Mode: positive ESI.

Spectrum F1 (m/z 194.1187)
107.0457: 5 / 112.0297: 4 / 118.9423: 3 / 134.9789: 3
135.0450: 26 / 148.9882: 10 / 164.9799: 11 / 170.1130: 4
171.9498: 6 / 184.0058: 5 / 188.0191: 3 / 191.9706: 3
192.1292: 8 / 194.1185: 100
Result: Best ion formula, uncertain: C11H16NO2+. This scan alone may not settle the call. Observed at 94 s.

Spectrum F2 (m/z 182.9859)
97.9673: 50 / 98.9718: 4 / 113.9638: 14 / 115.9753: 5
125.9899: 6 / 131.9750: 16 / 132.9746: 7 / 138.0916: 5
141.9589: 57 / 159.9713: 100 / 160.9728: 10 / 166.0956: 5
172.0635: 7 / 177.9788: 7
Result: Reads as inorganic or metal-containing ion. Estimated probability 0.80. Observed at 85 s.

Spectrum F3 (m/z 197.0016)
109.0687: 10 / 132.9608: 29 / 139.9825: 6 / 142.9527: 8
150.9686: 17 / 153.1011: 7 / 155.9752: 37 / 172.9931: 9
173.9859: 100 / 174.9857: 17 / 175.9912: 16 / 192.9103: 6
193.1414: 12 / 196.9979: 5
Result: Reads as inorganic or metal-containing ion. Estimated probability 0.80. Observed at 86 s.

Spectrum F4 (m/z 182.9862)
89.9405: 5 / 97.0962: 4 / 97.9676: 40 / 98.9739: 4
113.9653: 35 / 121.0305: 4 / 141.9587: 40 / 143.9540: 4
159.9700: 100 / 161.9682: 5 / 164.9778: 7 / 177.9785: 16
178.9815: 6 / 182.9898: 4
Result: Reads as inorganic or metal-containing ion. Estimated probability 0.80. Observed at 87 s.

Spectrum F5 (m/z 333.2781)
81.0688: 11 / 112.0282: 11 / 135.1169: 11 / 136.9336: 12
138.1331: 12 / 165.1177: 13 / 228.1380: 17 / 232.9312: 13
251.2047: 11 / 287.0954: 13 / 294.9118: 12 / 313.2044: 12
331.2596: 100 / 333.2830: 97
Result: Ranked ion formulas (unconfirmed): C22H37O2+, score 0.08. Observed at 61 s.

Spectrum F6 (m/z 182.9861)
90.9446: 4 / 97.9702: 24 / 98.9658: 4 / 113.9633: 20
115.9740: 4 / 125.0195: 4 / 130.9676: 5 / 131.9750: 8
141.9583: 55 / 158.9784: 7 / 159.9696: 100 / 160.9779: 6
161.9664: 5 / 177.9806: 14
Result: Reads as inorganic or metal-containing ion. Estimated probability 0.80. Observed at 90 s.

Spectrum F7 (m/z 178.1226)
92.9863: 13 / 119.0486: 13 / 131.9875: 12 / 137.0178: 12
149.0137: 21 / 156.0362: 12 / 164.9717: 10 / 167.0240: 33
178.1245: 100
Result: Best ion formula, uncertain: C11H16NO+. This scan alone may not settle the call. Observed at 115 s.

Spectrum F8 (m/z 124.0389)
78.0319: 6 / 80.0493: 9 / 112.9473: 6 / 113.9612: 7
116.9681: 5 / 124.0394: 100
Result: Ion C6H6NO2+, likely [M+H]+ of C6H5NO2; structure open. Observed at 93 s.

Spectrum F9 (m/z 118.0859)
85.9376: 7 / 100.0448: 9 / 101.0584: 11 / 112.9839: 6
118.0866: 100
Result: Ion formula C5H12NO2+; adduct and structure open. Observed at 114 s.

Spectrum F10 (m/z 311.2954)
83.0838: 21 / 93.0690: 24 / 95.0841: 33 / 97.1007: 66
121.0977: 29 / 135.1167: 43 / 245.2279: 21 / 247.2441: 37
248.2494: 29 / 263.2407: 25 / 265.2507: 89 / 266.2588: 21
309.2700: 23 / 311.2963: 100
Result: Likely the lipid FA 18:1 ethyl ester (C20H38O2, [M+H]+). Estimated probability 0.90. Observed at 71 s.
Peaks: 311.2963 = precursor | 265.2507 = C18H33O+ (loss of C2H6O) | 247.2441 = C18H31+ (loss of C2H8O2) | 245.2279 = C18H29+ (loss of C2H10O2) | 135.1167 = C10H15+ (loss of C10H24O2) | 97.1007 = C7H13+ | 95.0841 = C7H11+ | 93.0690 = C7H9+ | 83.0838 = C6H11+

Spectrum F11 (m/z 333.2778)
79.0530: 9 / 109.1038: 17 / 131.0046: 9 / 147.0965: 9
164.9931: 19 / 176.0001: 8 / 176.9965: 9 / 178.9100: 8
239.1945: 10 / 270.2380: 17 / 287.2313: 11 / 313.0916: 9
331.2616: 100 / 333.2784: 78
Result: Ion formula C20H38NaO2+; adduct and structure open. Another ion of the same compound would help confirm this. Observed at 62 s.

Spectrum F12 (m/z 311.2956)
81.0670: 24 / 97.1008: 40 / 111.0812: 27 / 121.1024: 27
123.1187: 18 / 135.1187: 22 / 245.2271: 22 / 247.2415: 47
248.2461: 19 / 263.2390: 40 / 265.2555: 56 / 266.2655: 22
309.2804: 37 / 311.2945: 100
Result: Ion formula C20H39O2+; adduct and structure open. Observed at 78 s.

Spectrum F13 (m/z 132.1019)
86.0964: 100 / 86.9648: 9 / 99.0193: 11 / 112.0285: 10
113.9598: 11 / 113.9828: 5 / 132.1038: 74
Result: Ranked ion formulas (unconfirmed): C6H14NO2+, score 0.18. Losses from the precursor: CH2O2 to 86.0964. Small ions: 86.0964 C5H12N+. Possible markers: 86.0964 (leucine or isoleucine immonium). Observed at 92 s.

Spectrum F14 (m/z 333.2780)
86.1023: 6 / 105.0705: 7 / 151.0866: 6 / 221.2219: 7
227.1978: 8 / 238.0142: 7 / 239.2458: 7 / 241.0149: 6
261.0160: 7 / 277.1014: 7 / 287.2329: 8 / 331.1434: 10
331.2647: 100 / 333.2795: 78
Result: Best ion formula, uncertain: C22H37O2+. Observed at 64 s.

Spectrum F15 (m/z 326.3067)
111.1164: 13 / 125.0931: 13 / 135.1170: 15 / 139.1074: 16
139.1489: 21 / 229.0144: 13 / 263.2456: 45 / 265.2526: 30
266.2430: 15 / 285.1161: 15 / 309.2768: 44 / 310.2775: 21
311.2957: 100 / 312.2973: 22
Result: Best ion formula, uncertain: C20H40NO2+. Observed at 58 s.

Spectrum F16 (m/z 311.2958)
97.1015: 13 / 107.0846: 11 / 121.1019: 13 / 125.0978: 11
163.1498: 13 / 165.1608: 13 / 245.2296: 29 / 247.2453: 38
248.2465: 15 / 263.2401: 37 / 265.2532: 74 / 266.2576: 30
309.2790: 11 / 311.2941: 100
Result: Ion C20H39O2+, likely [M+H]+ of C20H38O2; structure open. Observed at 81 s.

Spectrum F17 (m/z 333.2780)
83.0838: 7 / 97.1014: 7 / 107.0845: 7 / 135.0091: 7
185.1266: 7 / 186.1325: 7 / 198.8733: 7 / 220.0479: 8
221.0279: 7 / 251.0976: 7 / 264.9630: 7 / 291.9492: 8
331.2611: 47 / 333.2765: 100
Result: Best ion formula, uncertain: C22H37O2+. This scan alone may not settle the call. Observed at 79 s.

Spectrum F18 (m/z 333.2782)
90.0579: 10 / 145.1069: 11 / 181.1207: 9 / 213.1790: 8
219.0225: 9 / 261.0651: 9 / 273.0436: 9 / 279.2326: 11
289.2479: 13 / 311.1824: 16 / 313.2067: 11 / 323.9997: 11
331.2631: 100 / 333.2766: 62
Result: Ion formula C20H38NaO2+; adduct and structure open. Another ion of the same compound would help confirm this. Observed at 69 s.

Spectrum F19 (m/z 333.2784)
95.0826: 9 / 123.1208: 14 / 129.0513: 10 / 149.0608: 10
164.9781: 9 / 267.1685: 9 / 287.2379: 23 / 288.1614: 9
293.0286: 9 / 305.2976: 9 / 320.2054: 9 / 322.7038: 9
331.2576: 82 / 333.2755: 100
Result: Best ion formula, uncertain: C22H37O2+. This scan alone may not settle the call. Observed at 66 s.

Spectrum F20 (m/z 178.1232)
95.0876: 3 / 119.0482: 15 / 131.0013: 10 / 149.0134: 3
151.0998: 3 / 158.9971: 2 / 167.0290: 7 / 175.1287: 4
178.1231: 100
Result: Ion formula C11H16NO+; adduct and structure open. This scan alone may not settle the call. Observed at 92 s.

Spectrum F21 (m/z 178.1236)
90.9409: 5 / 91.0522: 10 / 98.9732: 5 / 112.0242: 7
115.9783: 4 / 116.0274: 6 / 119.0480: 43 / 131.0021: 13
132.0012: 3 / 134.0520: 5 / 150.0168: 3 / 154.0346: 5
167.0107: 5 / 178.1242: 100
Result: Ion formula C11H16NO+; adduct and structure open. This scan alone may not settle the call. Observed at 93 s.

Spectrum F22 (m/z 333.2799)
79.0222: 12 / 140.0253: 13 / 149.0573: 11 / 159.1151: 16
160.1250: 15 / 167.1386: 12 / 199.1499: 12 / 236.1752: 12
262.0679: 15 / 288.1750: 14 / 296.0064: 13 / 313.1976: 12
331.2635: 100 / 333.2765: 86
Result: Best ion formula, uncertain: C20H38NaO2+. Another ion of the same compound would help confirm this. Observed at 67 s.

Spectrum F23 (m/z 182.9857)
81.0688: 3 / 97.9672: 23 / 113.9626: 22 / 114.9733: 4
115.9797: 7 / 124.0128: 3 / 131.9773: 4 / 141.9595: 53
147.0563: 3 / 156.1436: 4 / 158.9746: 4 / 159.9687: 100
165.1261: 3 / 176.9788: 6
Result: Reads as inorganic or metal-containing ion. Estimated probability 0.80. Observed at 91 s.

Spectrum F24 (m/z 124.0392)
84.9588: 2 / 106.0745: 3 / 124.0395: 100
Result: Best ion formula, uncertain: C6H6NO2+. Observed at 127 s.

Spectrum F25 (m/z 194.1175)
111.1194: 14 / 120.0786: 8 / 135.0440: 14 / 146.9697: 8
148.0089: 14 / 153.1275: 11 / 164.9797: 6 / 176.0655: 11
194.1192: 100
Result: Ion formula C11H16NO2+; adduct and structure open. This scan alone may not settle the call. Observed at 112 s.

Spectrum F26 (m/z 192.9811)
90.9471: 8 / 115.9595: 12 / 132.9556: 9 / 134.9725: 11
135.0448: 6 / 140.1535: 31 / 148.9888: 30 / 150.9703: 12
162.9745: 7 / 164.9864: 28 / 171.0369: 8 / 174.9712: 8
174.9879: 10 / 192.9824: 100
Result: Losses from the precursor: H2O to 174.9712, CO to 164.9864, C2H2O to 150.9703. Observed at 61 s.

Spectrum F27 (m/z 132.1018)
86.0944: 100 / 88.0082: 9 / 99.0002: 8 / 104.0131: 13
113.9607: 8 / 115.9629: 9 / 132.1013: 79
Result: Ion formula C6H14NO2+; adduct and structure open. This scan alone may not settle the call. Observed at 94 s.

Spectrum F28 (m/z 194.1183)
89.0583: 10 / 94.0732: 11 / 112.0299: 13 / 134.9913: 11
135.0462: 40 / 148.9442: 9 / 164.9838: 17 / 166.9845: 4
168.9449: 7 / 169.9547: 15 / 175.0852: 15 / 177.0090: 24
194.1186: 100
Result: Best ion formula, uncertain: C11H16NO2+. This scan alone may not settle the call. Observed at 110 s.

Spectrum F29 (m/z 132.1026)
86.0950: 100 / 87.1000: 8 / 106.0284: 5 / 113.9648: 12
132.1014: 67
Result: Tentatively Leucine, CC(C)CC(N)C(=O)O or a related isomer (C6H13NO2, [M+H]+). Class: Carboxylic acids and derivatives. Estimated probability 0.61. Observed at 87 s.
Peaks: 132.1014 = precursor | 86.0950 = C5H12N+ (loss of CH2O2)
Candidates for C6H13NO2 [M+H]+, with the chance of each: Leucine, CC(C)CC(N)C(=O)O 0.61 | Isoleucine, CCC(C)C(N)C(=O)O 0.07 | other 0.32

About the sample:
Instrument: maXis
Sample: run type: blank
Dataset: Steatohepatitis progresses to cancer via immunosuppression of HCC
